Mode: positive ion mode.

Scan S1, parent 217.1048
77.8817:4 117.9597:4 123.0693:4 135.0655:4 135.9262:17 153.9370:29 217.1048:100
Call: Likely inorganic or metal-containing ion. This scan alone may not settle the call. tR 458 s.

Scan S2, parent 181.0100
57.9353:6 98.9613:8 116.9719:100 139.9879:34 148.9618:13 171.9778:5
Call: Likely inorganic or metal-containing ion. tR 458 s.

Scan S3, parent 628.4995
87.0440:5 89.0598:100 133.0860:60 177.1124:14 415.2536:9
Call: [M+NH4]+ of C32H66O10; a weak lead is CCCCCCCCCCCCCCOCCOCCOCCOCCOCCOCCOCCOCCOCCO or something close to it. tR 461 s.
Possible structures for C32H66O10 [M+NH4]+ (probability): CCCCCCCCCCCCCCOCCOCCOCCOCCOCCOCCOCCOCCOCCO, p=0.66; none of these, p=0.34

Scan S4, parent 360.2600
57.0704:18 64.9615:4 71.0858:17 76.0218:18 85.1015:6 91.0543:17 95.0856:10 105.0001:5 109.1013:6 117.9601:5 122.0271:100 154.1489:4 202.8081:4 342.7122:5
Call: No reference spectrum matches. No formula scored well. Low-mass fragments fit 91.0543 C7H7+, 71.0858 C5H11+, 57.0704 C4H9+. Commonly read as 91.0543 (benzyl or tropylium), though other structures fit. tR 461 s.

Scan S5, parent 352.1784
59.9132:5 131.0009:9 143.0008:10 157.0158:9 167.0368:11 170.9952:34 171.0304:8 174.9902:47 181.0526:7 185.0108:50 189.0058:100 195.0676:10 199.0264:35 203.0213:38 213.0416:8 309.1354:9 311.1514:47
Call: Likely metal adduct ion. tR 461 s.

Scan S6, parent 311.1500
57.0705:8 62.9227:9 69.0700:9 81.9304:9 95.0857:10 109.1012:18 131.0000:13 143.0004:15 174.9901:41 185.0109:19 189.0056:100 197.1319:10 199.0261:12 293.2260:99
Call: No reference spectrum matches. No formula scored well. Low-mass fragments fit 109.1012 C8H13+, 95.0857 C7H11+, 69.0700 C5H9+. tR 462 s.

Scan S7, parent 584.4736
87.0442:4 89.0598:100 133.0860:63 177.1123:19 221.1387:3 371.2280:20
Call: [M+NH4]+ of C30H62O9; a weak lead is CCCCCCCCCCCCCCOCCOCCOCCOCCOCCOCCOCCOCCO or something close to it. Likely class: Organooxygen compounds. tR 462 s.
Possible structures for C30H62O9 [M+NH4]+ (probability): CCCCCCCCCCCCCCOCCOCCOCCOCCOCCOCCOCCOCCO, p=0.60; none of these, p=0.40

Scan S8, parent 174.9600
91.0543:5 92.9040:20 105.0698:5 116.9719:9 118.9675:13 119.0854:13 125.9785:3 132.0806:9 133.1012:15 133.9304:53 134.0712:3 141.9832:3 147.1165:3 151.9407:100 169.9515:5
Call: Likely inorganic or metal-containing ion. tR 462 s.

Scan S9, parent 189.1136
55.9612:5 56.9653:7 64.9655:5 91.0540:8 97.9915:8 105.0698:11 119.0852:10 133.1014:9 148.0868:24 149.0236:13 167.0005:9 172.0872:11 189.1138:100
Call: Ion formula probably C10H13N4+. tR 463 s.

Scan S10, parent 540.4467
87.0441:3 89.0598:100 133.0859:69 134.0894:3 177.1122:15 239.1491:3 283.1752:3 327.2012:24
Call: [M+NH4]+ of C28H58O8; a weak lead is CCCCCCCCCCCCCCOCCOCCOCCOCCOCCOCCOCCO or something close to it. Likely class: Organooxygen compounds. tR 464 s.
Possible structures for C28H58O8 [M+NH4]+ (probability): CCCCCCCCCCCCCCOCCOCCOCCOCCOCCOCCOCCO, p=0.61; none of these, p=0.39

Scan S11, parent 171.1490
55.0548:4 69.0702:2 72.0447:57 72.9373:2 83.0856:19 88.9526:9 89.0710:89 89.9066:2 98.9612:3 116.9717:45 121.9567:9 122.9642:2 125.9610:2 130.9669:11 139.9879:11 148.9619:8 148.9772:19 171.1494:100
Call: Tentatively 3-Cyclohexyl-1,1-dimethylurea, CN(C)C(=O)NC1CCCCC1 (C9H18N2O, [M+H]+). tR 465 s.
Possible structures for C9H18N2O [M+H]+ (probability): 3-Cyclohexyl-1,1-dimethylurea, CN(C)C(=O)NC1CCCCC1, p=0.57; none of these, p=0.43

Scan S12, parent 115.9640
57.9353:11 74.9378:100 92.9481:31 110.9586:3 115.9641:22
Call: Likely inorganic or metal-containing ion. tR 466 s.

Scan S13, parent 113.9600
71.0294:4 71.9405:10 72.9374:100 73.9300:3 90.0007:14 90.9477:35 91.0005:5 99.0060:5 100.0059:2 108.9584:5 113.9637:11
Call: Likely inorganic or metal-containing ion. tR 467 s.

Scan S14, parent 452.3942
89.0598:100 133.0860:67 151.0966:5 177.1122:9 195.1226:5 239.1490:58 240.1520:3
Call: [M+NH4]+ of C24H50O6; probably CCCCCCCCCCCCCCOCCOCCOCCOCCOCCO or a near isomer. tR 468 s.
Possible structures for C24H50O6 [M+NH4]+ (probability): CCCCCCCCCCCCCCOCCOCCOCCOCCOCCO, p=0.75; none of these, p=0.25

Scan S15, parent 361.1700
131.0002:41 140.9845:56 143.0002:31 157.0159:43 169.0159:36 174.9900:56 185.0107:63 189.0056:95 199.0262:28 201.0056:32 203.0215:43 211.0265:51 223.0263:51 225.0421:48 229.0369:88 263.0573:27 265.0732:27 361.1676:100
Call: Probably not a sample metabolite as such: nickel adduct ion, NiC17H35O2S+. tR 468 s.

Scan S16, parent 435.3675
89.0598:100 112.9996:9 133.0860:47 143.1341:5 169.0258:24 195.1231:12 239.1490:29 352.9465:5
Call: [M+H]+ of C24H50O6; probably CCCCCCCCCCCCCCOCCOCCOCCOCCOCCO or a near isomer. tR 469 s.
Possible structures for C24H50O6 [M+H]+ (probability): CCCCCCCCCCCCCCOCCOCCOCCOCCOCCO, p=0.71; none of these, p=0.29

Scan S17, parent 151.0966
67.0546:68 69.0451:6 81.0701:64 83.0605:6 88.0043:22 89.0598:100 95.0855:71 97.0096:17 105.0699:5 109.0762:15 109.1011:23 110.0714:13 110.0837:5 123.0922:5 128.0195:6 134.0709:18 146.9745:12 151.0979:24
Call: Likely Triethylene glycol, OCCOCCOCCO (C6H14O4, [M+H]+). tR 469 s.

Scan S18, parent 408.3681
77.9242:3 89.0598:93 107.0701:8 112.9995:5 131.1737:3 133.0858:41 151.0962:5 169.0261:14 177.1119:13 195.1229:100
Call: [M+NH4]+ of C22H46O5; a weak lead is 2-[2-[2-(2-tetradecoxyethoxy)ethoxy]ethoxy]ethanol, CCCCCCCCCCCCCCOCCOCCOCCOCCO or something close to it. tR 470 s.
Possible structures for C22H46O5 [M+NH4]+ (probability): 2-[2-[2-(2-tetradecoxyethoxy)ethoxy]ethoxy]ethanol, CCCCCCCCCCCCCCOCCOCCOCCOCCO, p=0.64; none of these, p=0.36

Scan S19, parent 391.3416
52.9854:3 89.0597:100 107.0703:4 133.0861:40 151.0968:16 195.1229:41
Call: [M+H]+ of C22H46O5; probably 2-[2-[2-(2-tetradecoxyethoxy)ethoxy]ethoxy]ethanol, CCCCCCCCCCCCCCOCCOCCOCCOCCO or a near isomer. tR 470 s.
Possible structures for C22H46O5 [M+H]+ (probability): 2-[2-[2-(2-tetradecoxyethoxy)ethoxy]ethoxy]ethanol, CCCCCCCCCCCCCCOCCOCCOCCOCCO, p=0.72; none of these, p=0.28

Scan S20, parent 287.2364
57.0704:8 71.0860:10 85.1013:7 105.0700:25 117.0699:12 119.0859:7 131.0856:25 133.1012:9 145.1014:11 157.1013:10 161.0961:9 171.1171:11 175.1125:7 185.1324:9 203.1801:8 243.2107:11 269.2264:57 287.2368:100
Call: C20H31O+; most likely C20H32O2 as [M+H-H2O]+. No structure assigned. tR 471 s.

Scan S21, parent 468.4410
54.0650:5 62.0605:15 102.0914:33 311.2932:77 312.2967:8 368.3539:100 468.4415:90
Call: [M+H]+ of C29H57NO3; probably CCCCCCCCCCCCCCCCCC(=O)OCCN1C(C)(C)CC(O)CC1(C)C or a near isomer. Likely class: Fatty Acyls. tR 471 s.
Possible structures for C29H57NO3 [M+H]+ (probability): CCCCCCCCCCCCCCCCCC(=O)OCCN1C(C)(C)CC(O)CC1(C)C, p=0.70; none of these, p=0.30

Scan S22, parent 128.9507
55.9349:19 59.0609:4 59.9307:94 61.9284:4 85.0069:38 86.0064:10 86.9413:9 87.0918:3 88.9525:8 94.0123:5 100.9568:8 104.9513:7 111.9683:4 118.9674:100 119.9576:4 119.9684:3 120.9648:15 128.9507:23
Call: Likely inorganic or metal-containing ion. tR 472 s.

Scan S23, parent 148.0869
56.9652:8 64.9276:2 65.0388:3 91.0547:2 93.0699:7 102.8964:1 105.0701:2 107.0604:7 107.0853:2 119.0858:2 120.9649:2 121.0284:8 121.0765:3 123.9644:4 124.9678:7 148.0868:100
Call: The ion is C8H10N3+. This scan alone may not settle the call. tR 472 s.

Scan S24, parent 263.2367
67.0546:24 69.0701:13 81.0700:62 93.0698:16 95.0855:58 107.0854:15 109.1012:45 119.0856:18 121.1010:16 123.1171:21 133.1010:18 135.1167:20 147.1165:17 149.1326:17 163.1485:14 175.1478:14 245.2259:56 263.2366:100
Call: The ion is C18H31O+. tR 473 s.

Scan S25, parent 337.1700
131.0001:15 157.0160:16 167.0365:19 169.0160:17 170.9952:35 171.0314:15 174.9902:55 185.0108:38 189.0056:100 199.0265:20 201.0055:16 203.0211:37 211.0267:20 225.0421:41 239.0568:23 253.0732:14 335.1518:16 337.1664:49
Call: Probably not a sample metabolite as such: nickel adduct ion, NiC15H35O2S+. tR 473 s.

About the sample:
Source: Mus musculus
Mass spectrometer: Q Exactive
Preparation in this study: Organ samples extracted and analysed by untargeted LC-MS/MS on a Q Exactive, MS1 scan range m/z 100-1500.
Sex: female
Material: brain
Title: ABX 3D Mouse Plates 22-28
MassIVE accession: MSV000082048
